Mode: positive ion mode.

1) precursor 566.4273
566.424=100(precursor) 548.417=54(C30H54N5O4+ (loss of H2O)) 435.329=28 549.413=23 228.155=19 322.248=14(C18H32N3O2+) 114.090=14 209.161=12(C7H21N4O3+) 453.353=8(C25H47N3O4+•) 227.188=7 323.249=6 210.149=6(C12H20NO2+) 229.149=6 226.186=5 340.266=5 512.615=5 209.201=5(C13H25N2+) 422.945=5 241.963=5 376.895=5 226.153=5 285.863=5
Result: Ion C30H56N5O5+, likely [M+H]+ of C30H55N5O5; structure open. This scan alone may not settle the call. It comes off at 208 s.
Possible structures for C30H55N5O5 [M+H]+ (probability): 0.32 O=C1CCCCCNC(=O)CCCCCNC(=O)CCCCCNC(=O)CCCCCNC(=O)CCCCCN1 | 0.68 none of these

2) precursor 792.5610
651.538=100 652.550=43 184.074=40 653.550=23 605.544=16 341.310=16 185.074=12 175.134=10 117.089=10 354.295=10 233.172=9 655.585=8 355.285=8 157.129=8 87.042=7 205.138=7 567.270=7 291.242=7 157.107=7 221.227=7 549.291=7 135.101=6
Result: Fragments with one fitting formula: 135.101 C6H15O3+. It comes off at 585 s.

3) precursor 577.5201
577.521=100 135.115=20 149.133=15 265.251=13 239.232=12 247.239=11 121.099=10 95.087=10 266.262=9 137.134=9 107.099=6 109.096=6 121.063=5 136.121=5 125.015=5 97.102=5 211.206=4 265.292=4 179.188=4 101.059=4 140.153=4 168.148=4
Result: Composition C37H69O4+; not identified further. It comes off at 725 s.

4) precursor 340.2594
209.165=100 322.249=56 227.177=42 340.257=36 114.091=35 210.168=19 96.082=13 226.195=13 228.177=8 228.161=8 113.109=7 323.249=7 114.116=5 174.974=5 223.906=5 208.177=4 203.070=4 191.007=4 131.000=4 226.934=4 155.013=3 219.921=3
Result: Losses from the precursor: H2O to 322.249. Fragments with one fitting formula: 96.082 C6H10N+. It comes off at 163 s.

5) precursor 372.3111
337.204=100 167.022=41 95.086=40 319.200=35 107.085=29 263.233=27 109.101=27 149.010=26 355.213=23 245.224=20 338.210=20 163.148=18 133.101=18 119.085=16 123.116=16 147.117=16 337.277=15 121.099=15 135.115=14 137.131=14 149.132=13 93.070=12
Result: Composition C21H42NO4+; not identified further. It comes off at 459 s.

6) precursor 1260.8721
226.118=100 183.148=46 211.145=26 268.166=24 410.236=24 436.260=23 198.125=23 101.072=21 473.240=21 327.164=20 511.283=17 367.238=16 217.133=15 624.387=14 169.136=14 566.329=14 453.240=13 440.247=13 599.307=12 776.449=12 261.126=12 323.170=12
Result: Fragments with one fitting formula: 101.072 C4H9N2O+. It comes off at 301 s.

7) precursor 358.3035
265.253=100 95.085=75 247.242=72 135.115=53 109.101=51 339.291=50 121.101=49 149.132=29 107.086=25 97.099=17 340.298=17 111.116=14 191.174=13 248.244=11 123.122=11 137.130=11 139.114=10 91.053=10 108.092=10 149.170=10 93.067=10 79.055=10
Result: A weak lead: MG 18:1, C21H40O4, [M+H]+. The selected precursor is its M+1 isotope peak. It comes off at 491 s.

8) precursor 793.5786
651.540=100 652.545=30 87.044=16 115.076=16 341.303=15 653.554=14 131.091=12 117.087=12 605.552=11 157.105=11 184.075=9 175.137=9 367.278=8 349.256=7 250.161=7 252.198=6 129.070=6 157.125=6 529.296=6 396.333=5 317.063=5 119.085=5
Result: Fragments with one fitting formula: 129.070 C10H9+, 119.085 C9H11+, 115.076 C6H11O2+, 87.044 C4H7O2+. It comes off at 588 s.

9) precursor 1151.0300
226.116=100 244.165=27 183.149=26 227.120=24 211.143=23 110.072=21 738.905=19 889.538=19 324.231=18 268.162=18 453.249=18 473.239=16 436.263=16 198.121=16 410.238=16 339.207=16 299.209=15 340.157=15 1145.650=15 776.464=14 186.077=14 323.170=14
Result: Unassigned. It comes off at 291 s.

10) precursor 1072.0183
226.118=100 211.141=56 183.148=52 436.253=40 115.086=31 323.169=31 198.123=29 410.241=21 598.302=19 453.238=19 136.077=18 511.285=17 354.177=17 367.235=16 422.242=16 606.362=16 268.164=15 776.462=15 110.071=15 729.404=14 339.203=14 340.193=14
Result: Fragments with one fitting formula: 115.086 C5H11N2O+, 110.071 C5H8N3+. It comes off at 323 s.

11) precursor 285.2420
285.243=100(precursor) 95.086=93(C7H11+ (loss of C10H22O3)) 109.103=46 229.214=34 117.092=27(C6H13O2+ (loss of C11H20O)) 103.075=24(C5H11O2+ (loss of C12H22O)) 121.102=23(C9H13+ (loss of C8H20O3)) 96.090=18 211.209=17 93.071=16 107.085=15(C8H11+ (loss of C9H22O3)) 123.119=12 81.069=12(C6H9+) 91.053=11(C7H7+ (loss of C10H26O3)) 247.236=11 141.013=10 135.113=9 90.067=9 110.105=8 89.058=8 137.131=8(C10H17+ (loss of C7H16O3)) 102.099=7
Result: Tentative composition C17H33O3+. It comes off at 427 s.

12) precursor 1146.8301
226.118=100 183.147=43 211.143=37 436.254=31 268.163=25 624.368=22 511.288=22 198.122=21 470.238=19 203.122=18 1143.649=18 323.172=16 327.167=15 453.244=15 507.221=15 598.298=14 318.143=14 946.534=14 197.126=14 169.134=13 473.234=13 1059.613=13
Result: No confident match or formula. It comes off at 307 s.

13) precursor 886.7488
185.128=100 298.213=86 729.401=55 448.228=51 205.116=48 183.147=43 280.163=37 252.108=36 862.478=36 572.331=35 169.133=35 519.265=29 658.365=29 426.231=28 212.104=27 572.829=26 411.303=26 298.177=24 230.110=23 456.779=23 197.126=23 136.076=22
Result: Fragments with one fitting formula: 136.076 C8H10NO+. Possible markers: 136.076 (tyrosine immonium). It comes off at 260 s.

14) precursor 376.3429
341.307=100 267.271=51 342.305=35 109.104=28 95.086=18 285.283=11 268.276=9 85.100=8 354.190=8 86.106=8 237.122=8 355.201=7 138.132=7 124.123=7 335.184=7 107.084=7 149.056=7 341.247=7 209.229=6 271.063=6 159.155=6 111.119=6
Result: Tentative composition C21H46NO4+. It comes off at 519 s.

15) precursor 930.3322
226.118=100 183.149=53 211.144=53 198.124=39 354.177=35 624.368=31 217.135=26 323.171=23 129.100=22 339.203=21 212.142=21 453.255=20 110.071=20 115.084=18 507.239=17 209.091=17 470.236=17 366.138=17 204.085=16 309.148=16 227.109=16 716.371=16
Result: No annotation. It comes off at 298 s.

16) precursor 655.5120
339.252=100 340.255=25 351.249=19(C19H36NaO4+) 325.235=5 341.255=5 311.188=4 223.051=4 224.141=3 230.132=3 231.088=3 329.204=3 622.030=3 342.240=3 337.106=3 342.745=3 336.741=2 352.252=2 355.214=2 97.104=2 373.231=2 321.205=2 233.159=2
Result: Tentative composition C36H72NaO8+. It comes off at 451 s.

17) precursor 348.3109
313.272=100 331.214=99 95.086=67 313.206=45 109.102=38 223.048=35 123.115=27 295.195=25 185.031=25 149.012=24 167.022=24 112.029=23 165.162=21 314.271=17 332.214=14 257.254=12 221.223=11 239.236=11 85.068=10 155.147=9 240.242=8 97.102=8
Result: Ion C19H42NO4+, likely [M+NH4]+ of C19H38O4; structure open. It comes off at 479 s.

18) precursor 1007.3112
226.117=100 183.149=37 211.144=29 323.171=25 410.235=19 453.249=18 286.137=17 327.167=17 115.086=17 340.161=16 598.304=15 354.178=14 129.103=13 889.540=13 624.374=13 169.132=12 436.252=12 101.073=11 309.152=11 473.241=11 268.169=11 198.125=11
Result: Fragments with one fitting formula: 129.103 C6H13N2O+, 115.086 C5H11N2O+. It comes off at 313 s.

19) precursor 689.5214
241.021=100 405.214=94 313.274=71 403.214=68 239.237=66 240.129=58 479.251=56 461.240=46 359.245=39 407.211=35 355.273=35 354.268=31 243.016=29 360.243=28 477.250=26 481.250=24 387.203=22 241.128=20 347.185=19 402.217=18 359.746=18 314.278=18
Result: No confident match or formula. It comes off at 476 s.

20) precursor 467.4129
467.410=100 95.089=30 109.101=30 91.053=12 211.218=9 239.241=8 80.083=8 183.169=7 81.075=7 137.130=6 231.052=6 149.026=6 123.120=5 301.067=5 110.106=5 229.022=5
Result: Fragments with one fitting formula: 109.101 C8H13+, 91.053 C7H7+. Possible markers: 91.053 (benzyl or tropylium). It comes off at 620 s.

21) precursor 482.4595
264.269=100(C18H34N+) 236.236=29(C16H30N+) 265.273=29 282.283=14 252.269=11(C17H34N+) 254.252=8 480.551=8 283.289=8 480.516=5 253.277=5 97.108=5 225.250=5 225.044=5 264.324=4 356.998=4 125.096=3 91.058=3 200.200=3 105.071=3 107.085=3 339.285=3 97.029=3
Result: Likely the lipid Cer 30:1;O2 (C30H59NO3, [M+H]+). It comes off at 585 s.

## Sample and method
Species: Homo sapiens
Mass spectrometer: maXis
Study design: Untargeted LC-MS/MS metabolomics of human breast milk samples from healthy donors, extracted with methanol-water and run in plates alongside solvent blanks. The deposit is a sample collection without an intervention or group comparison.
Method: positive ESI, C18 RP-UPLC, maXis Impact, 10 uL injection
Material: breast milk
Clinical group: healthy
Extract: methanol-water (4:1)
